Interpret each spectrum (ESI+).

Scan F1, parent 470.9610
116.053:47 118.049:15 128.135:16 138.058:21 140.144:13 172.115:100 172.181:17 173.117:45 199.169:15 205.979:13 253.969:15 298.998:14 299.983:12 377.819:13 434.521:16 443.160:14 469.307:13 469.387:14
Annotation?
By mass alone: 172.181 C9H22N3+, 140.144 C9H18N+, 118.049 C4H8NO3+. No confident formula. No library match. Retention 7.7 min.

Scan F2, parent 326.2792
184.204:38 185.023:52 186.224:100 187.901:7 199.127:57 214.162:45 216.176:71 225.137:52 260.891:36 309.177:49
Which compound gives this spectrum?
Best ion formula, uncertain: C21H37NNa+. Another ion of the same compound would help confirm this. Retention 6.2 min.

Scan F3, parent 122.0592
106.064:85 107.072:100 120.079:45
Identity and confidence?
Best ion formula, uncertain: C7H8NO+. Retention 7.8 min.

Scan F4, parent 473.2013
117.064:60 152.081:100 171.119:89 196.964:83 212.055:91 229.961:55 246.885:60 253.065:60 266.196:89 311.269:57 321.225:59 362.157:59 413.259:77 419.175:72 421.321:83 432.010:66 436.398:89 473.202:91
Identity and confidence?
Neutral losses: 3 H2O to 419.175. By mass alone: 117.064 C4H9N2O2+. No confident formula. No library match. Retention 6.5 min.

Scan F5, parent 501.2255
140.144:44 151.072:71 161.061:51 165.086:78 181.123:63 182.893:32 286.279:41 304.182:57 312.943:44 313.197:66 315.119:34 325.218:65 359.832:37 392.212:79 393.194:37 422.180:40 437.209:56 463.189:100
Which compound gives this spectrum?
Neutral losses: CH2O2 + H2O to 437.209. By mass alone: 140.144 C9H18N+. No confident formula. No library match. Retention 7.2 min.

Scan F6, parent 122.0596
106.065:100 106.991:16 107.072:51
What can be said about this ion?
Best ion formula, uncertain: C7H8NO+. Retention 7.5 min.

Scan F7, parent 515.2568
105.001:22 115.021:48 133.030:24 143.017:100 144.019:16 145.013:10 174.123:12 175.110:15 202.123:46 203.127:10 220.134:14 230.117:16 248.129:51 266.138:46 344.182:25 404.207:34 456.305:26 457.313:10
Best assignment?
Candidate ion formulas, none certain: C28H39N2O5S+ (88% of fragment height). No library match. Retention 7.4 min.

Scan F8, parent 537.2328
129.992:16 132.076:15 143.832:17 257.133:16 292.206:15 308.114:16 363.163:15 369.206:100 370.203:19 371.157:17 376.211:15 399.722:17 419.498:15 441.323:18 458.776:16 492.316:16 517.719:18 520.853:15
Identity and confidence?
Candidate ion formulas, none certain: C27H37O11+ (49% of fragment height). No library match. Retention 7.7 min.

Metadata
Acquired on: maXis
Method: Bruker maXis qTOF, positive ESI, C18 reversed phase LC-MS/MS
Run type: standard
Material: natural product library compound MLS001158986
Study: NIH Natural Products Library
